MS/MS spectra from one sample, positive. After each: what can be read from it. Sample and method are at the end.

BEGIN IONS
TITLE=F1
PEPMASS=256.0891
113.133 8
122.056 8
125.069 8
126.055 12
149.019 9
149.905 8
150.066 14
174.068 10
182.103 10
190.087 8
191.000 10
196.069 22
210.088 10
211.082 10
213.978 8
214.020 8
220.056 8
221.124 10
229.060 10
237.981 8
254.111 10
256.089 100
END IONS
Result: Precursor loses C2H4O2 to 196.069. Low-mass fragments fit 126.055 C6H8NO2+. Retention time: 0.6 min.

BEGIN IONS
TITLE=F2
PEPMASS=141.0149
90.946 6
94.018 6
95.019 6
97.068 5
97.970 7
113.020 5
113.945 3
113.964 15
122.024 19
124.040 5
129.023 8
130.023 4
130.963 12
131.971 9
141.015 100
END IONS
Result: Precursor loses CO to 113.020. Retention time: 0.4 min.

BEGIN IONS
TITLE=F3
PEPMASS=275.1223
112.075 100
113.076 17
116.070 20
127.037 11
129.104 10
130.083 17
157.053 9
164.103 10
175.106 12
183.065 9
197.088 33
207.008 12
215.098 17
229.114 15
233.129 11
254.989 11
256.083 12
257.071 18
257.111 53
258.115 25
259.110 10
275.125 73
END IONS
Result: Candidate ion formulas, none certain: C11H19N2O6+ (36% of fragment height). The first would be C11H18N2O6 as [M+H]+. Under C11H19N2O6+: peaks explained: 257.111 C11H17N2O5+, 183.065 C9H11O4+, 116.070 C5H10NO2+, 112.075 C6H10NO+. Precursor loses H2O to 257.111. Retention time: 1.2 min.

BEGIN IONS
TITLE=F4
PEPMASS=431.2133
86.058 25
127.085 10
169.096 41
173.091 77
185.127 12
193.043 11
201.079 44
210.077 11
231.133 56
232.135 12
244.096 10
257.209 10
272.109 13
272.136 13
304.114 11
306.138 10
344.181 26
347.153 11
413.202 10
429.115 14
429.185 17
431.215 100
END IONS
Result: Precursor loses H2O to 413.202. Low-mass fragments fit 173.091 C7H13N2O3+. Retention time: 1.2 min.

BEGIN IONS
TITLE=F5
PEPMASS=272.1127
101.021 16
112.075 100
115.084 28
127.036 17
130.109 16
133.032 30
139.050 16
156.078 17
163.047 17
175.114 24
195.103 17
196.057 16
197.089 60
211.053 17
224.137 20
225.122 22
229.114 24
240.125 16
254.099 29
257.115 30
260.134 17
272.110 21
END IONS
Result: Low-mass fragments fit 112.075 C6H10NO+. Retention time: 1.2 min.

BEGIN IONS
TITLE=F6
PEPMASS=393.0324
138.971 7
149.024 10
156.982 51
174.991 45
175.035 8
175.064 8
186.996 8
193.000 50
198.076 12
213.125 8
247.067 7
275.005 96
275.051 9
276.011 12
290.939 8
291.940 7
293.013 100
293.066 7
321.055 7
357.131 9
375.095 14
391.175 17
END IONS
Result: Likely metal adduct ion. Retention time: 0.5 min.

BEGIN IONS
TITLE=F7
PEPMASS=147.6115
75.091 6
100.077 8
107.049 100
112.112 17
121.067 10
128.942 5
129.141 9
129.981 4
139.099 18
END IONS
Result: No annotation. Retention time: 0.9 min.

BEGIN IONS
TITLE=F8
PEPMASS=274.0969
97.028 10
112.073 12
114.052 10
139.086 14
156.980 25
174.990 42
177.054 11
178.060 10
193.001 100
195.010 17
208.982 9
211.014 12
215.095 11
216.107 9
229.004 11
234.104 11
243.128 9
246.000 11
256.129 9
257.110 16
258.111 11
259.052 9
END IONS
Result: Low-mass fragments fit 139.086 C7H11N2O+. Retention time: 0.5 min.

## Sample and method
Sample origin: Mus musculus
Instrument: maXis
Study design: Untargeted metabolomics of mouse tissues (feces, cecum, small and fetal intestine, placenta, brain) in a murine model of autism. Dams were given Streptococcus or saline, and PIC or saline control treatments, and offspring and maternal samples were profiled.
Material: feces
Treatment: Streptococcus with saline
Data set: CalTech murine model autism study
Accession: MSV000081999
